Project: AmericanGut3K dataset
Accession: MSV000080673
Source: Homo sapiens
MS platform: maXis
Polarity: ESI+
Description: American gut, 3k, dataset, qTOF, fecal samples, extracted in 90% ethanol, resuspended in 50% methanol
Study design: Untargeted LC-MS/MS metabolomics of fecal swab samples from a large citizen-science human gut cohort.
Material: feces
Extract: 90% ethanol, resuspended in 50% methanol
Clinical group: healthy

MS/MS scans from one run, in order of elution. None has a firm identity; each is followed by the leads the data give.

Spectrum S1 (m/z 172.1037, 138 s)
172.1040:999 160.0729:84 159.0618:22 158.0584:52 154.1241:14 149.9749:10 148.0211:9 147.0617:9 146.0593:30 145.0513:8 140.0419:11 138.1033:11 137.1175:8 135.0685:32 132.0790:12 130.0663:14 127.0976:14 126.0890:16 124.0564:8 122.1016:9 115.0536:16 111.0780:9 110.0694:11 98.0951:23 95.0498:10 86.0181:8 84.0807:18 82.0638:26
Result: Unknown.

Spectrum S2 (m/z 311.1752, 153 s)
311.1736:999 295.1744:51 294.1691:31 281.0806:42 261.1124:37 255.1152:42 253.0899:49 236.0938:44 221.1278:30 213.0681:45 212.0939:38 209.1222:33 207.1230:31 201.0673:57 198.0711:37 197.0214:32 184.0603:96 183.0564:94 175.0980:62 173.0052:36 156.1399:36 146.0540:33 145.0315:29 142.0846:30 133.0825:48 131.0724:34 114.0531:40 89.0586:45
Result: Best ion formula, uncertain: C19H23N2O2+.

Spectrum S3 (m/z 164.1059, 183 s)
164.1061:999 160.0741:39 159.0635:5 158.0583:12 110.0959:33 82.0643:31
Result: Fragments with one fitting formula: 110.0959 C7H12N+, 82.0643 C5H8N+.

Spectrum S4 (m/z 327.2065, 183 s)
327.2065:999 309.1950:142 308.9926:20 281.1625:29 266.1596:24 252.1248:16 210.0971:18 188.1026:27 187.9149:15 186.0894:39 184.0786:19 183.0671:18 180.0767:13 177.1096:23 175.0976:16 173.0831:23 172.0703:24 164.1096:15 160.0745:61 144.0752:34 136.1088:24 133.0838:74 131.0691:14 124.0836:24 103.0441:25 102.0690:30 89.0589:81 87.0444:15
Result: C20H27N2O2+; most likely C20H26N2O2 as [M+H]+. No structure assigned.

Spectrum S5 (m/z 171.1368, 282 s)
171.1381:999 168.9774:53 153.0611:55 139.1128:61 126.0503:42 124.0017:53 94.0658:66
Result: Best ion formula, uncertain: C10H19O2+. A better scan would help confirm this.

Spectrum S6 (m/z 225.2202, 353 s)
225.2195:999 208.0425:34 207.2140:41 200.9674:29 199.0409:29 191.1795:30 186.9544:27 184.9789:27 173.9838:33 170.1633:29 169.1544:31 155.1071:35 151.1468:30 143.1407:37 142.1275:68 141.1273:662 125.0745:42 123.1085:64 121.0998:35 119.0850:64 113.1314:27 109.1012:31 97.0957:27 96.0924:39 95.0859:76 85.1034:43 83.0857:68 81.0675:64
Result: Best ion formula, uncertain: C15H29O+. Estimated probability 0.62.
Peak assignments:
  225.2195: C15H29O+ precursor
  191.1795: C14H23+ (loss of CH6O)
  151.1468: C11H19+ (loss of C4H10O)
  141.1273: C9H17O+ (loss of C6H12)
  113.1314: C8H17+ (loss of C7H12O)
  109.1012: C8H13+ (loss of C7H16O)
  95.0859: C7H11+ (loss of C8H18O)
  83.0857: C6H11+ (loss of C9H18O)

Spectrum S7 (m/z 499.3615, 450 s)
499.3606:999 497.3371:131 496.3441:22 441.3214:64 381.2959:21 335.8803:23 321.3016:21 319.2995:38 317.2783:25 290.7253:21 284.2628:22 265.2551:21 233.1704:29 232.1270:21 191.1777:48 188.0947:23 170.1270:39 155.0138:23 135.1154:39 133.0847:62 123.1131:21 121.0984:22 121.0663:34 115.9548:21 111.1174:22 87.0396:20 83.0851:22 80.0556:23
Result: Neutral losses: C6H12O6 to 319.2995. Fragments with one fitting formula: 111.1174 C8H15+, 83.0851 C6H11+.

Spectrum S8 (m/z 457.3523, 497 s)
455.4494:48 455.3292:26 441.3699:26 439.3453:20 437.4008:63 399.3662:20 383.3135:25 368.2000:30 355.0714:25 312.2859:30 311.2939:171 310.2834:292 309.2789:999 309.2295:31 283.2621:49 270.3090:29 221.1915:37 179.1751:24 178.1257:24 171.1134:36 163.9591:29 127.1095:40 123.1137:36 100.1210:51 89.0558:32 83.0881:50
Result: Best ion formula, uncertain: C26H49O6+. Estimated probability 0.81.
Peak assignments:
  311.2939: C20H39O2+ (loss of C6H10O4)
  309.2789: C20H37O2+ (loss of C6H12O4)
  283.2621: C18H35O2+ (loss of C8H14O4)
